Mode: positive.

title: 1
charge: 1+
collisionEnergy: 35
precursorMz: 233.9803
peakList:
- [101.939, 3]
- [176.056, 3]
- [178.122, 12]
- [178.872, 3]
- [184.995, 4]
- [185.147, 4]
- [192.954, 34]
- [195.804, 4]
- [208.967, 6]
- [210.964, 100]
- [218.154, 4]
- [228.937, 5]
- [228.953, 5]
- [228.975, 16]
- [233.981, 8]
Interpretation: Reads as inorganic or metal-containing ion. Observed at 17.9 min.

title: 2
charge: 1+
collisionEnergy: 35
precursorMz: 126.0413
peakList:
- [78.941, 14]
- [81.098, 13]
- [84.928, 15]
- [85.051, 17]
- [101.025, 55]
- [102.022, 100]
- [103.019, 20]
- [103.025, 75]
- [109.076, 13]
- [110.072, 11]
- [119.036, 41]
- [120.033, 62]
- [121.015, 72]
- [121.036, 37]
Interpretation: Not annotated. Observed at 17.8 min.

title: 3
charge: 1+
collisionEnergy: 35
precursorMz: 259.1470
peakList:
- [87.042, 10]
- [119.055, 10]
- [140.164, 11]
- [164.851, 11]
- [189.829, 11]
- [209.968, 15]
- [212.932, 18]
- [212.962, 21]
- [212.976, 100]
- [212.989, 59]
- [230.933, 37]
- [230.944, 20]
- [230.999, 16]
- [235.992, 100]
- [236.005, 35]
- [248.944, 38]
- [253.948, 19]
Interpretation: Reads as inorganic or metal-containing ion. This scan alone may not settle the call. Observed at 18.2 min.

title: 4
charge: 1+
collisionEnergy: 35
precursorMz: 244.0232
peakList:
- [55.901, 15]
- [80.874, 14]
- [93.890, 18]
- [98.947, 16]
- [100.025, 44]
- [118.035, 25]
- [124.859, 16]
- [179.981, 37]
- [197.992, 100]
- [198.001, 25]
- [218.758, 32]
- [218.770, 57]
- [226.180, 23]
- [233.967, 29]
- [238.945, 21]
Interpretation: Reads as inorganic or metal-containing ion. Observed at 18.2 min.

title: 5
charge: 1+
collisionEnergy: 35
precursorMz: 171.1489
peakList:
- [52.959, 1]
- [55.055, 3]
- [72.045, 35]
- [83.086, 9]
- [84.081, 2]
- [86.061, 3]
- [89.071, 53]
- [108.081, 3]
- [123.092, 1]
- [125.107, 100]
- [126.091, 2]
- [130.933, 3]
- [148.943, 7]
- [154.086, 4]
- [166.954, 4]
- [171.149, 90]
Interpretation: Likely formula C9H18N2O ([M+H]+, ion C9H19N2O+). This scan alone may not settle the call. The spectrum may be mixed. Observed at 17.8 min.
Structure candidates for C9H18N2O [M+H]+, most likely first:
3-Cyclohexyl-1,1-dimethylurea, CN(C)C(=O)NC1CCCCC1 14%
not listed 86%
Peak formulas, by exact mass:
72.045 C3H6NO+ (C6H13N lost)
83.086 C6H11+ (C3H8N2O lost)
89.071 C3H9N2O+ (C6H10 lost)
125.107 C7H13N2+ (C2H6O lost)
171.149 C9H19N2O+ (precursor)

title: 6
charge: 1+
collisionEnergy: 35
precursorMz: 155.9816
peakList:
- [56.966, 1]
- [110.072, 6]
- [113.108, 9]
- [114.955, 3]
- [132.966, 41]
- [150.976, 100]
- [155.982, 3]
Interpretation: Reads as inorganic or metal-containing ion. Observed at 17.9 min.

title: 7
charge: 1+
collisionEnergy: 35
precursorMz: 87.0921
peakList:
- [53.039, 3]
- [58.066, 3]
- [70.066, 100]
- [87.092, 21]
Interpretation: Likely formula C4H10N2 ([M+H]+, ion C4H11N2+). Observed at 17.9 min.
Structure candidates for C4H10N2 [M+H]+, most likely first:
2-methylprop-1-ene-1,1-diamine, CC(C)=C(N)N 11%
1-imino-2-methylpropan-2-amine, CC(C)(N)C=N 4%
but-3-ene-1,1-diamine, C=CCC(N)N 4%
2-(methylideneamino)propan-2-amine, C=NC(C)(C)N 4%
pyrrolidin-3-amine, NC1CCNC1 3%
not listed 74%
Peak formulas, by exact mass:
70.066 C4H8N+ (NH3 lost)
87.092 C4H11N2+ (precursor)

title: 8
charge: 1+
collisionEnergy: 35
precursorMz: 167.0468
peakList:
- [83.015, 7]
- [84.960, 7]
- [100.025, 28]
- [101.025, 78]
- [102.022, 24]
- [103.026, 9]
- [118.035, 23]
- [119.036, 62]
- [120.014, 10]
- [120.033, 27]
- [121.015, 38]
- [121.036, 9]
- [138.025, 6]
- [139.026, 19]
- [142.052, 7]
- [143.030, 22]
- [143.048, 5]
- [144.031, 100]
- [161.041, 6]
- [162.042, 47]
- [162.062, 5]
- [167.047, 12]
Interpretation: Unassigned. The spectrum may be mixed. Observed at 18.0 min.

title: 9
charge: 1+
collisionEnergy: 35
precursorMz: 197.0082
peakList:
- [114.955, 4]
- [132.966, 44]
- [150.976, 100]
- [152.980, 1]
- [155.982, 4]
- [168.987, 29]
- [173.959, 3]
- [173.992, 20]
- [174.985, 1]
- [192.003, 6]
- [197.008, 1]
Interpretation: Reads as inorganic or metal-containing ion. Observed at 17.9 min.

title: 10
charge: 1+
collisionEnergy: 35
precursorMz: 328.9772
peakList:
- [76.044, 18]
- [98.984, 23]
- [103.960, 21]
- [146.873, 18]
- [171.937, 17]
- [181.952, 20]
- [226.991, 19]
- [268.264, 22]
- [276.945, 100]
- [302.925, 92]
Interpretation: Reads as inorganic or metal-containing ion. Observed at 18.2 min.

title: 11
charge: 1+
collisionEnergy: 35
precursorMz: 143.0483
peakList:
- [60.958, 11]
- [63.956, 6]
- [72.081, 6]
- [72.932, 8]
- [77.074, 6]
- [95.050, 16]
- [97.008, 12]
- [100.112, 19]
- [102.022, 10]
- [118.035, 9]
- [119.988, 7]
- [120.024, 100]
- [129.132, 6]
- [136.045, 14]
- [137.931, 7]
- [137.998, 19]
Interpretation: Small ions: 95.050 C6H7O+. Observed at 17.9 min.

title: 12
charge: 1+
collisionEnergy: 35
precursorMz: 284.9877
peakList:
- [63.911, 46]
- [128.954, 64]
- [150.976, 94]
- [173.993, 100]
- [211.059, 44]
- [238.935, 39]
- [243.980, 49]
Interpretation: Reads as inorganic or metal-containing ion. Observed at 18.1 min.

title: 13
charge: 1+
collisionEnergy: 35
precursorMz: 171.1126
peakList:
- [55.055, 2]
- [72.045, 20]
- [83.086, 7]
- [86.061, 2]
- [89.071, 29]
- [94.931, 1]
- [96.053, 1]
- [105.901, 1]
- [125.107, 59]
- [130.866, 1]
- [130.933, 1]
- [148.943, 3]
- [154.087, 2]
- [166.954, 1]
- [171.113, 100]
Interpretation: Likely formula C8H14N2O2 ([M+H]+, ion C8H15N2O2+). Class: Carboxylic acids and derivatives. The spectrum may be mixed. Observed at 18.1 min.
Peak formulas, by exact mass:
72.045 C3H6NO+ (C5H9NO lost)
83.086 C6H11+ (C2H4N2O2 lost)
89.071 C3H9N2O+ (C5H6O lost)
125.107 C7H13N2+ (CH2O2 lost)
171.113 C8H15N2O2+ (precursor)

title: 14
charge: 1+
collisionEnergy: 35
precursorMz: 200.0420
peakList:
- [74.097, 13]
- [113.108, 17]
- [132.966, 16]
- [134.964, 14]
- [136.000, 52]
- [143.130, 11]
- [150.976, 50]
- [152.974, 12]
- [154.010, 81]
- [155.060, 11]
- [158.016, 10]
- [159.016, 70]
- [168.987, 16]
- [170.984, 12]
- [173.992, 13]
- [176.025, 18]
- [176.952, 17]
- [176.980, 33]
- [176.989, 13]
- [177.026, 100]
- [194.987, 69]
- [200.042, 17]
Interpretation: No confident match or formula. Observed at 17.8 min.

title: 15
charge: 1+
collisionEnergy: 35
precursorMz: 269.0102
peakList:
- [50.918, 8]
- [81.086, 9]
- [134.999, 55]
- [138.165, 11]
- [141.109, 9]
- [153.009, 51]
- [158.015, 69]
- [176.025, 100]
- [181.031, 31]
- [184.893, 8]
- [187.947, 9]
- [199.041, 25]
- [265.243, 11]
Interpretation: Reads as metal adduct ion. Observed at 17.9 min.

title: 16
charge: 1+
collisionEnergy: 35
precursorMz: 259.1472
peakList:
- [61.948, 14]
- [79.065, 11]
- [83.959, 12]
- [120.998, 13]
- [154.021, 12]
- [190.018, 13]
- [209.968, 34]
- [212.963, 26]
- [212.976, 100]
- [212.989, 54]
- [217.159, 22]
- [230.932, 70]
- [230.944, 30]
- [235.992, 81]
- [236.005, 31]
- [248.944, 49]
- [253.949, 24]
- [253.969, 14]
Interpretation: Reads as inorganic or metal-containing ion. This scan alone may not settle the call. Observed at 18.0 min.

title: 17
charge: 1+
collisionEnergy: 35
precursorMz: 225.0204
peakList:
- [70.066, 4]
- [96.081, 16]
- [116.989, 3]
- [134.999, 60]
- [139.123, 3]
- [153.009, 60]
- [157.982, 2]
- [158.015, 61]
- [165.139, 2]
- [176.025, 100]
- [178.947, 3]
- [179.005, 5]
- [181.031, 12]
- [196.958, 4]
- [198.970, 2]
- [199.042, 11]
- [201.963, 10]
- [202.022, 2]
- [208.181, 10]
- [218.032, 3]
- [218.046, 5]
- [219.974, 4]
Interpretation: Neutral losses: CO2 to 181.031. Observed at 17.9 min.

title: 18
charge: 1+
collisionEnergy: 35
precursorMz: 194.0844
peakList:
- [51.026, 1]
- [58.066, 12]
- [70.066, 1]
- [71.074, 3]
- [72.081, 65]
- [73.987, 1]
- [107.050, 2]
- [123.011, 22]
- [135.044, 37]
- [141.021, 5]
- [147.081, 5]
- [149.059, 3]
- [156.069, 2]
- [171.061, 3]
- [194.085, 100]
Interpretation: Tentative composition C7H16NO3S+. Observed at 18.0 min.
Peak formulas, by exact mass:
58.066 C3H8N+
72.081 C4H10N+
123.011 C3H7O3S+ (C4H9N lost)
194.085 C7H16NO3S+ (precursor)

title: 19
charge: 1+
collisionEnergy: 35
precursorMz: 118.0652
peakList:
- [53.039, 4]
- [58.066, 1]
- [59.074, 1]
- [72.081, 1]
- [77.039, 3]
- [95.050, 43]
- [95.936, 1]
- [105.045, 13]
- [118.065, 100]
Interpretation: Tentative composition C8H8N+. Observed at 18.1 min.

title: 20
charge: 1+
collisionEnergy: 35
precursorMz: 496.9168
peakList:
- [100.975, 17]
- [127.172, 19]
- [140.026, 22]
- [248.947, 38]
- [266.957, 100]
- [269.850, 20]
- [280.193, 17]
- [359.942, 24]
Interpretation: Reads as inorganic or metal-containing ion. Observed at 17.9 min.

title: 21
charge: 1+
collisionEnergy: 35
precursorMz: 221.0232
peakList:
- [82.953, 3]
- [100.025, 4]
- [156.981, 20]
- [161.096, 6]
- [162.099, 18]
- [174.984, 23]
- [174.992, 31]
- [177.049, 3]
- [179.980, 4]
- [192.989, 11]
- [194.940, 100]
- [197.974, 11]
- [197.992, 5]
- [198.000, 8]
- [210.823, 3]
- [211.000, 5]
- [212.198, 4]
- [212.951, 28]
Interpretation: Reads as inorganic or metal-containing ion. Observed at 17.9 min.

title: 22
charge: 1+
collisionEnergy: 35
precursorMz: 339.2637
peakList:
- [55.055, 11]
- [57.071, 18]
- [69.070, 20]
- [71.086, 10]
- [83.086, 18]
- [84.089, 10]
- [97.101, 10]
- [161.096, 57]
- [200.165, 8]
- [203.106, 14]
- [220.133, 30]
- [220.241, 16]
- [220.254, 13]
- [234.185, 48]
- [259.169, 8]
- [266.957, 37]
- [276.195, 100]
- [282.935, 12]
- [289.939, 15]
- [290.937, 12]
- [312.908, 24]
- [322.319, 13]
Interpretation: Small ions: 161.096 C11H13O+, 97.101 C7H13+, 83.086 C6H11+, 69.070 C5H9+. Observed at 18.0 min.

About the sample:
MS platform: Q Exactive
Preparation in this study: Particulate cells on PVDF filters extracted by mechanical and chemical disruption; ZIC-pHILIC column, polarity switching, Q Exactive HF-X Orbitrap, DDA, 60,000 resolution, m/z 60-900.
Method: HILIC positive mode DDA
Run type: pooled QC
Run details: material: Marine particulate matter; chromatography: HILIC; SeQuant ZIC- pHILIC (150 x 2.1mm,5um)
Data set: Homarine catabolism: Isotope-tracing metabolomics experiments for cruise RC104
